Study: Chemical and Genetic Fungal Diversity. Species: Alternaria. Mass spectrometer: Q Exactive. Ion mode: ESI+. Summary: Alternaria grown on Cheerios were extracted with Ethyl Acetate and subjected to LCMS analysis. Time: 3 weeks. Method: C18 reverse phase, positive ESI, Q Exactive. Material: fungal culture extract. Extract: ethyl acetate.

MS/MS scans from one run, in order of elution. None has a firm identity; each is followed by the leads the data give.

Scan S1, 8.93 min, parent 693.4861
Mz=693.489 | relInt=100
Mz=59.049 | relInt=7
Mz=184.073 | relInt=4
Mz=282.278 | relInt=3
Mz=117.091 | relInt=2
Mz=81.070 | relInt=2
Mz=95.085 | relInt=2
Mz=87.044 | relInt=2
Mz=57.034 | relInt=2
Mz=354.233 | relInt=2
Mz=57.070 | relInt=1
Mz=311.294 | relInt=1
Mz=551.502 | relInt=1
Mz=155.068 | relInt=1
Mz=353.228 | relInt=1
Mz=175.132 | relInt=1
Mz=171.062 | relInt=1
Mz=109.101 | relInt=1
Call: Fragments with one fitting formula: 117.091 C6H13O2+, 109.101 C8H13+, 95.085 C7H11+, 87.044 C4H7O2+, 81.070 C6H9+, 59.049 C3H7O+, 57.070 C4H9+, 57.034 C3H5O+. No confident formula. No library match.

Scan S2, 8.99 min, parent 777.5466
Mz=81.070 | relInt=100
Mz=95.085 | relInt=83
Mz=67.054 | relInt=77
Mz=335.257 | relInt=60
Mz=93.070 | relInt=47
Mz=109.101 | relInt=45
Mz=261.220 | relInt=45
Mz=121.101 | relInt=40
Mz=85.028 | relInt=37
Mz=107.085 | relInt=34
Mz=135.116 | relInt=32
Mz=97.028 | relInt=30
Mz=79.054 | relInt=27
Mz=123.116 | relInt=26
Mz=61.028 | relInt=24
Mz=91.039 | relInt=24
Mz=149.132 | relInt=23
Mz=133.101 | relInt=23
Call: Fragments with one fitting formula: 149.132 C11H17+, 135.116 C10H15+, 133.101 C10H13+, 123.116 C9H15+, 109.101 C8H13+, 107.085 C8H11+, 97.028 C5H5O2+, 95.085 C7H11+, 93.070 C7H9+, 91.039 C3H7O3+, 85.028 C4H5O2+, 81.070 C6H9+, 79.054 C6H7+, 67.054 C5H7+, 61.028 C2H5O2+. No confident formula. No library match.

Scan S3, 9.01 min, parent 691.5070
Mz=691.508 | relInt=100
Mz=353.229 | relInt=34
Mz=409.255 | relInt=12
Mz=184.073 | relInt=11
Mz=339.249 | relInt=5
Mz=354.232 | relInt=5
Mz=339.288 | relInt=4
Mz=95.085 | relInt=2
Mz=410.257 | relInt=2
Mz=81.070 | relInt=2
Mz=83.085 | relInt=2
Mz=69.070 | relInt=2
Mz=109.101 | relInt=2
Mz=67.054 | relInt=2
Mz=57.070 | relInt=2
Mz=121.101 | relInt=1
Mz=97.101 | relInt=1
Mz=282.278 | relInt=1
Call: Fragments with one fitting formula: 109.101 C8H13+, 95.085 C7H11+, 83.085 C6H11+, 81.070 C6H9+, 69.070 C5H9+. No confident formula. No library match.

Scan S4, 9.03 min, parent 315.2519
Mz=279.231 | relInt=100 | annotation=C18H31O2+
Mz=81.070 | relInt=87 | annotation=C6H9+
Mz=95.085 | relInt=78 | annotation=C7H11+
Mz=67.054 | relInt=55 | annotation=C5H7+
Mz=113.096 | relInt=46 | annotation=C7H13O+
Mz=71.085 | relInt=44 | annotation=C5H11+
Mz=85.101 | relInt=38 | annotation=C6H13+
Mz=109.101 | relInt=38 | annotation=C8H13+
Mz=99.080 | relInt=37 | annotation=C6H11O+
Mz=147.116 | relInt=33 | annotation=C11H15+
Mz=69.070 | relInt=30 | annotation=C5H9+
Mz=123.116 | relInt=29 | annotation=C9H15+
Mz=121.101 | relInt=26
Mz=149.132 | relInt=24 | annotation=C11H17+
Mz=83.085 | relInt=23 | annotation=C6H11+
Mz=57.070 | relInt=22 | annotation=C4H9+
Mz=107.085 | relInt=22 | annotation=C8H11+
Mz=93.070 | relInt=22 | annotation=C7H9+
Call: C18H35O4+; most likely C18H34O4 as [M+H]+. No structure assigned. (p = 0.93)

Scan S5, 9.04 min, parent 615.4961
Mz=337.234 | relInt=100
Mz=81.070 | relInt=31 | annotation=C6H9+
Mz=95.085 | relInt=25 | annotation=C7H11+
Mz=67.054 | relInt=22 | annotation=C5H7+
Mz=335.257 | relInt=14 | annotation=C21H35O3+
Mz=109.101 | relInt=13 | annotation=C8H13+
Mz=93.070 | relInt=12 | annotation=C7H9+
Mz=338.237 | relInt=11
Mz=121.101 | relInt=9
Mz=107.085 | relInt=8 | annotation=C8H11+
Mz=135.116 | relInt=8 | annotation=C10H15+
Mz=261.221 | relInt=8 | annotation=C18H29O+
Mz=337.271 | relInt=8
Mz=319.223 | relInt=8
Mz=123.116 | relInt=7 | annotation=C9H15+
Mz=69.070 | relInt=7 | annotation=C5H9+
Mz=79.054 | relInt=7 | annotation=C6H7+
Mz=335.218 | relInt=6
Call: Ion formula C39H67O5+; adduct and structure open. (p = 0.93)

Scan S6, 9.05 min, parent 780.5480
Mz=146.981 | relInt=100 | annotation=C2H5NaO4P+
Mz=86.096 | relInt=43 | annotation=C5H12N+
Mz=597.483 | relInt=34
Mz=780.547 | relInt=25 | annotation=C42H80NNaO8P+ precursor
Mz=721.474 | relInt=22 | annotation=C39H71NaO8P+
Mz=184.073 | relInt=14
Mz=575.501 | relInt=11
Mz=81.070 | relInt=11 | annotation=C6H9+
Mz=95.085 | relInt=10 | annotation=C7H11+
Mz=598.486 | relInt=8
Mz=67.054 | relInt=7 | annotation=C5H7+
Mz=57.070 | relInt=6 | annotation=C4H9+
Mz=722.478 | relInt=5
Mz=109.101 | relInt=5 | annotation=C8H13+
Mz=71.085 | relInt=5 | annotation=C5H11+
Mz=83.085 | relInt=4
Mz=71.073 | relInt=4
Mz=85.101 | relInt=4
Call: C42H80NNaO8P+; most likely C42H80NO8P as [M+Na]+. No structure assigned. Likely class: Glycerophospholipids. (p = 0.89)

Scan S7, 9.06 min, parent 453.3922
Mz=69.070 | relInt=100 | annotation=C5H9+
Mz=95.085 | relInt=98 | annotation=C7H11+
Mz=83.085 | relInt=94 | annotation=C6H11+
Mz=97.101 | relInt=82 | annotation=C7H13+
Mz=81.070 | relInt=79 | annotation=C6H9+
Mz=453.394 | relInt=61 | annotation=C28H53O4+ precursor
Mz=71.085 | relInt=58 | annotation=C5H11+
Mz=57.070 | relInt=53 | annotation=C4H9+
Mz=109.101 | relInt=42 | annotation=C8H13+
Mz=55.054 | relInt=39 | annotation=C4H7+
Mz=85.101 | relInt=32 | annotation=C6H13+
Mz=67.054 | relInt=32 | annotation=C5H7+
Mz=111.117 | relInt=31 | annotation=C8H15+
Mz=133.101 | relInt=27 | annotation=C10H13+
Mz=147.116 | relInt=25 | annotation=C11H15+
Mz=245.226 | relInt=24 | annotation=C18H29+
Mz=123.116 | relInt=22 | annotation=C9H15+
Mz=155.143 | relInt=22 | annotation=C10H19O+
Call: A weak lead: FA 27:2;O2 methyl ester, C28H52O4, [M+H]+. (p = 0.57)

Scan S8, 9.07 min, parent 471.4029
Mz=161.059 | relInt=100
Mz=83.085 | relInt=70 | annotation=C6H11+
Mz=97.101 | relInt=65 | annotation=C7H13+
Mz=69.070 | relInt=64 | annotation=C5H9+
Mz=81.070 | relInt=52 | annotation=C6H9+
Mz=95.085 | relInt=48 | annotation=C7H11+
Mz=57.070 | relInt=47 | annotation=C4H9+
Mz=71.085 | relInt=36 | annotation=C5H11+
Mz=111.116 | relInt=35 | annotation=C8H15+
Mz=109.101 | relInt=33 | annotation=C8H13+
Mz=245.226 | relInt=33 | annotation=C18H29+
Mz=263.236 | relInt=31
Mz=133.101 | relInt=25 | annotation=C10H13+
Mz=123.117 | relInt=24 | annotation=C9H15+
Mz=89.059 | relInt=23
Mz=121.101 | relInt=23
Mz=141.127 | relInt=23 | annotation=C9H17O+
Mz=67.054 | relInt=21 | annotation=C5H7+
Call: Best ion formula, uncertain: C28H55O5+. (p = 0.70)
